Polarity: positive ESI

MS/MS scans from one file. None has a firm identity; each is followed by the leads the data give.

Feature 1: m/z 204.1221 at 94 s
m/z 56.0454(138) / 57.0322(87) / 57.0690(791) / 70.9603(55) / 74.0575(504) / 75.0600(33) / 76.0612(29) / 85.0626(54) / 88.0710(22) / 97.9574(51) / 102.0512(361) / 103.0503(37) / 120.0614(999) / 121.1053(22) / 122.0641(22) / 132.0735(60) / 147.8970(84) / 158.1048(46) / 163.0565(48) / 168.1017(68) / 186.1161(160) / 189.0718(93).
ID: Tentative composition C9H18NO4+. The call may need more than this one scan. Some main peaks are unassigned, so the spectrum may be mixed.

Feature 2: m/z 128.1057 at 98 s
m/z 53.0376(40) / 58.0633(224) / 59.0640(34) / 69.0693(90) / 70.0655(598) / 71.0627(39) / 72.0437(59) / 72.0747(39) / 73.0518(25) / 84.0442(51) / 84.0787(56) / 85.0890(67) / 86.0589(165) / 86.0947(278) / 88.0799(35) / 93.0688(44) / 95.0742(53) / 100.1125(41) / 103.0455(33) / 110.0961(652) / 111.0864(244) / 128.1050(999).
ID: Tentative composition C7H14NO+. The call may need more than this one scan.
Assigned peaks: m/z 128.1050 precursor; m/z 110.0961 C7H12N+ (H2O lost); m/z 93.0688 C7H9+ (H2O + NH3 lost); m/z 86.0947 C5H12N+ (C2H2O lost); m/z 86.0589 C4H8NO+ (C3H6 lost); m/z 84.0442 C4H6NO+ (C3H8 lost); m/z 72.0437 C3H6NO+ (C4H8 lost); m/z 69.0693 C5H9+ (C2H5NO lost); m/z 53.0376 C4H5+ (C3H9NO lost)

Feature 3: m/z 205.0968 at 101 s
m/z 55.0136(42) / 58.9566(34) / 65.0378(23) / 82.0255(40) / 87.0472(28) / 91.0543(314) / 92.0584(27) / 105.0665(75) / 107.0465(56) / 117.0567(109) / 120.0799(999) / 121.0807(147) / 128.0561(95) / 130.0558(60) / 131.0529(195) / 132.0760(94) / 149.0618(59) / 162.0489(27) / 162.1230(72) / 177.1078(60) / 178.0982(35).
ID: C11H13N2O2+; most likely C11H12N2O2 as [M+H]+. No structure assigned.
Structure candidates, most likely first: Glycyl-phenylalanine, NCC(=O)NC(Cc1ccccc1)C(=O)O as [M+H-H2O]+ 9%; O=C1CNC(=O)C(Cc2ccccc2)N1 as [M+H]+ 5%; none of these 86%
Assigned peaks: m/z 120.0799 C8H10N+ (C3H3NO2 lost); m/z 117.0567 C8H7N+•; m/z 91.0543 C7H7+

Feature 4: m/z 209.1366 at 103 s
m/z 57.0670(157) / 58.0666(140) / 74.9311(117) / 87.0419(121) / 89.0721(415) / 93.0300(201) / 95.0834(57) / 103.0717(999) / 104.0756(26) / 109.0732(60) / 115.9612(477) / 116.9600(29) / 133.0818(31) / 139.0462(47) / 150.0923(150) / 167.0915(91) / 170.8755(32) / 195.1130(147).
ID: Tentative composition C9H21O5+. Some main peaks are unassigned, so the spectrum may be mixed.

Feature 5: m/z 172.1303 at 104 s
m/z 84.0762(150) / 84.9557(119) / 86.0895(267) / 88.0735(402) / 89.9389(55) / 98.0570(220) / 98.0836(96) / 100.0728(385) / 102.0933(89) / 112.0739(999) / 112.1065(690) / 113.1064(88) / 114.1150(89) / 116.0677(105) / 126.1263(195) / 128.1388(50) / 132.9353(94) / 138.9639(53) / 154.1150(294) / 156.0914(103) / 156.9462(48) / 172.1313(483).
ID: Losses from the precursor: C4H8 to 116.0677. Small ions: 126.1263 C8H16N+, 113.1064 C6H13N2+. No formula scored well. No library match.

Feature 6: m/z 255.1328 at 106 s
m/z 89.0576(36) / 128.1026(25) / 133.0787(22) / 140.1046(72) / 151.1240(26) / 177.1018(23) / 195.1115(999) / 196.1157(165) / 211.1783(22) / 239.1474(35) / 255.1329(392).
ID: Losses from the precursor: C2H4O2 to 195.1115. Ranked ion formulas (unconfirmed): C12H19N2O4+ (41% of fragment height). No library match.

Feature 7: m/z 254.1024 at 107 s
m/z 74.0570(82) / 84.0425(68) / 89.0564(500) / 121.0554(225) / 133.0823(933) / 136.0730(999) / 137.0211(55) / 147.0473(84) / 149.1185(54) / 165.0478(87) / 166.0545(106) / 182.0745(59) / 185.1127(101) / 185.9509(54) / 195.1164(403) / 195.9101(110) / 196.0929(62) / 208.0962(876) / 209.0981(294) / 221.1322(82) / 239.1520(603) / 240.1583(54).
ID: Tentative composition C12H16NO5+. Some main peaks are unassigned, so the spectrum may be mixed.

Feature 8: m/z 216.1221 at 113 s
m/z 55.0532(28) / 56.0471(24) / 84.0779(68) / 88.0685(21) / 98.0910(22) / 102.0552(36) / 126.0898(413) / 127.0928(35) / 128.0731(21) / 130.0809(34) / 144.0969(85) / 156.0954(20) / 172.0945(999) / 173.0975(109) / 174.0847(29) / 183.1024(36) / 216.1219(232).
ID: C10H18NO4+; most likely C10H17NO4 as [M+H]+. No structure assigned.
Assigned peaks: m/z 216.1219 precursor; m/z 172.0945 C8H14NO3+ (C2H4O lost); m/z 126.0898 C7H12NO+ (C3H6O3 lost)

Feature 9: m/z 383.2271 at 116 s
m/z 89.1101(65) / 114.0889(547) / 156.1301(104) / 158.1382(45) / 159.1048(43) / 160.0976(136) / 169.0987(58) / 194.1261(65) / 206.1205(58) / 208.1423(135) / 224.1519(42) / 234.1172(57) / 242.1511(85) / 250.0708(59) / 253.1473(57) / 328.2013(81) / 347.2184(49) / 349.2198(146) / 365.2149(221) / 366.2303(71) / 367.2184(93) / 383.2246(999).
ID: Losses from the precursor: H2O to 365.2149. Ranked ion formulas (unconfirmed): C18H31N4O5+ (58% of fragment height). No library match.

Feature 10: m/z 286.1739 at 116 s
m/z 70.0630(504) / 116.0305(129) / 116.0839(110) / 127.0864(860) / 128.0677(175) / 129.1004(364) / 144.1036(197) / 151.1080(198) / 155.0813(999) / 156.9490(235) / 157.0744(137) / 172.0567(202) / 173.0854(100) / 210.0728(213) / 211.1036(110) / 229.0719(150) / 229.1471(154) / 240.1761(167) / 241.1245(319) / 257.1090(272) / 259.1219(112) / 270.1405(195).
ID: No formula scored well. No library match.

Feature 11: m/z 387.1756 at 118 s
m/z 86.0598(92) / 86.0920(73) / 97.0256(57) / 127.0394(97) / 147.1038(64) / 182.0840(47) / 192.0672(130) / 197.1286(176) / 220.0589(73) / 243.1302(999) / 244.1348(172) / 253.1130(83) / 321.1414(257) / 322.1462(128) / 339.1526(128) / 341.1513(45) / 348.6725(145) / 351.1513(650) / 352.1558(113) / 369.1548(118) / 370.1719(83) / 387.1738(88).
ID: Losses from the precursor: 2 H2O to 351.1513. Small ions: 86.0598 C4H8NO+. No formula scored well. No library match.

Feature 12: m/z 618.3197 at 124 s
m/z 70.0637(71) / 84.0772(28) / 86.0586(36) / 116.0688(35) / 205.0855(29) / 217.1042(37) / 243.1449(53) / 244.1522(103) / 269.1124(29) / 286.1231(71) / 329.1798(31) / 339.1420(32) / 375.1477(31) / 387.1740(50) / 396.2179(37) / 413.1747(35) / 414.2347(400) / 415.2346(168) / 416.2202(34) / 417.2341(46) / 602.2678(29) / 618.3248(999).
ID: Small ions: 116.0688 C5H10NO2+, 86.0586 C4H8NO+, 70.0637 C4H8N+. Commonly read as 70.0637 (proline immonium), though other structures fit. No formula scored well. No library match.

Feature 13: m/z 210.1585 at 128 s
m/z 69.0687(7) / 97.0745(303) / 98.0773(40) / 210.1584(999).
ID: Tentative composition C11H20N3O+.
Assigned peaks: m/z 210.1584 precursor; m/z 97.0745 C5H9N2+

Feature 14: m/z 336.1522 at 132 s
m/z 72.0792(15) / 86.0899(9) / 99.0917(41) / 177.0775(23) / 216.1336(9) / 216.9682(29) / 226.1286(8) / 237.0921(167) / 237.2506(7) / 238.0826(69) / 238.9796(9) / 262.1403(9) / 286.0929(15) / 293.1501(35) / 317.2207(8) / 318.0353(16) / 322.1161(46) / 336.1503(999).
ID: Small ions: 99.0917 C5H11N2+, 72.0792 C4H10N+. No formula scored well. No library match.

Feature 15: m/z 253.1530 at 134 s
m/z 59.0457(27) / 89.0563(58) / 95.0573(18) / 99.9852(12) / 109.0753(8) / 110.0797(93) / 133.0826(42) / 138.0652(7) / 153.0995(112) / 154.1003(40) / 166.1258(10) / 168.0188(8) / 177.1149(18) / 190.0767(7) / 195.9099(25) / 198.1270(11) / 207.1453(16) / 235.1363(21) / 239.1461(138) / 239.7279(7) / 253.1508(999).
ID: Losses from the precursor: CH2O2 to 207.1453. Small ions: 109.0753 C6H9N2+. No formula scored well. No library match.
